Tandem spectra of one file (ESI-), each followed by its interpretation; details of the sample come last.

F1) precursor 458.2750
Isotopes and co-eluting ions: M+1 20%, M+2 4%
128.035 → 100 C5H6NO3-
146.045 → 3
329.233 → 15 C18H33O5-
423.274 → 2
Which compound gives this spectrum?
Ion C23H40NO8-, likely [M-H]- of C23H41NO8; structure open. Likely class: Carboxylic acids and derivatives. (p = 0.85). Elutes at 4.2 min. CE 30.

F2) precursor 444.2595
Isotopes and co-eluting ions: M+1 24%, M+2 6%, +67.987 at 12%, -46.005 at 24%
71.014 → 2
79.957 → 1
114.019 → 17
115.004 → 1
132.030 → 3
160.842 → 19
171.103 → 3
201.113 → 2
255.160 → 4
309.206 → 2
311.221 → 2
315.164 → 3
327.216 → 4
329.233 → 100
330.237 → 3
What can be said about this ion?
Ion formula C24H40ClO5-; adduct and structure open. Likely class: Steroids and steroid derivatives. What was isolated is the M+1 isotope of that ion. (p = 0.96). Elutes at 4.2 min. CE 30.

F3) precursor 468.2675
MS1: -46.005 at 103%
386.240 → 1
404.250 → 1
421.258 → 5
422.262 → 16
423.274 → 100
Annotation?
Ion formula C25H39O8-; adduct and structure open. Likely class: Steroids and steroid derivatives. What was isolated is the M+1 isotope of that ion. (p = 0.98). Elutes at 4.2 min. CE 30.

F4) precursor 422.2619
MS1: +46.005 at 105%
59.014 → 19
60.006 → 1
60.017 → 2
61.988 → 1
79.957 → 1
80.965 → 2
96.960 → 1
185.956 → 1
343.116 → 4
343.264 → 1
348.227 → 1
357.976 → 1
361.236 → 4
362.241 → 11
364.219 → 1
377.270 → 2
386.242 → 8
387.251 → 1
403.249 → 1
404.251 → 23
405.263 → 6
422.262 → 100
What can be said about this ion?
Ion formula C24H37O6-; adduct and structure open. What was isolated is the M+1 isotope of that ion. Elutes at 4.2 min. CE 30.

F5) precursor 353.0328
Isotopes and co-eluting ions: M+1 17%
271.054 → 2
273.076 → 100 C15H13O5- (loss of SO3)
274.079 → 2
353.031 → 9 precursor
What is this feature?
Ion C15H13O8S-, likely [M-H]- of C15H14O8S; structure open. (p = 0.80). Elutes at 4.2 min. CE 30.

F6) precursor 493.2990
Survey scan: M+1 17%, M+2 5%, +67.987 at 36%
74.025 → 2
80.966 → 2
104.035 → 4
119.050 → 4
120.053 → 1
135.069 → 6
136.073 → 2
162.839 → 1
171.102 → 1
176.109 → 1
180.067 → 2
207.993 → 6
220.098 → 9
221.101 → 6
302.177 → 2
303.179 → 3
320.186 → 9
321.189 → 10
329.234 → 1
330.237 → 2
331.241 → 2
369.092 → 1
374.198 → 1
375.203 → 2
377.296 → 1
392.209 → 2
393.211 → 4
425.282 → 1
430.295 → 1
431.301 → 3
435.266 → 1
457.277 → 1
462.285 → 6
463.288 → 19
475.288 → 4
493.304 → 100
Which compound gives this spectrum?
Ion formula C27H42NO7-; adduct and structure open. What was isolated is the M+1 isotope of that ion. Elutes at 4.2 min. CE 30.

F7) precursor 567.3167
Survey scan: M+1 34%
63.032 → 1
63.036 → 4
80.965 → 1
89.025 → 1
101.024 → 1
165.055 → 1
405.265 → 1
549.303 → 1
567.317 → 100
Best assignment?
Ion formula probably C30H47O10-. A better scan would help confirm this. Elutes at 4.2 min. CE 30.

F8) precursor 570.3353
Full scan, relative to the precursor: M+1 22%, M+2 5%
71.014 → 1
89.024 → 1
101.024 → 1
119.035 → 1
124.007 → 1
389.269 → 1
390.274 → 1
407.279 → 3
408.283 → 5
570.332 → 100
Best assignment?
Ion formula probably C30H49O10-. What was isolated is the M+1 isotope of that ion. (p = 0.72). Elutes at 4.2 min. CE 30.

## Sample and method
Organism or sample type: Mus musculus
Mass spectrometer: Thermo Orbitrap Exploris 120
Preparation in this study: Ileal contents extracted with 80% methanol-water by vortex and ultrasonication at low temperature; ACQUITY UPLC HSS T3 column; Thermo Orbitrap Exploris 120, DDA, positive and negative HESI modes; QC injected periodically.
Extract: 80% methanol-water
Dose: 24 mg/kg
Time: 8 weeks
Strain: C57BL/6J
Material: ileal contents
Treatment: sodium fluoride (gavage)
Title: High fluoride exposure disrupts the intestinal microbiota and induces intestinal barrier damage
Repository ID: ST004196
